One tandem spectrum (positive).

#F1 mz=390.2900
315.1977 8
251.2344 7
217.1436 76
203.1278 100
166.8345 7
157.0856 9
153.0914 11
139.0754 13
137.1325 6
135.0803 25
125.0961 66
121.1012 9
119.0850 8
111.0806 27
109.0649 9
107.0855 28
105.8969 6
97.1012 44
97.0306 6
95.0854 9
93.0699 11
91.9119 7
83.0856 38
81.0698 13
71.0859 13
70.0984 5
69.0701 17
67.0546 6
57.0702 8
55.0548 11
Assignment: Low-mass fragments fit 125.0961 C8H13O+, 111.0806 C7H11O+, 107.0855 C8H11+, 97.1012 C7H13+, 83.0856 C6H11+. Elutes at 428 s.

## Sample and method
Species: Homo sapiens
MS platform: Q Exactive
Material: stool
Extract: ethanol-water (9:1)
Method: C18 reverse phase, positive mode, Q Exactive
Treatment: sleep restriction/sleep loss
Time: visit 2
Data set: ONR Primary - Stool
Tags: metabolomics, GNPS, Humans, Sleep
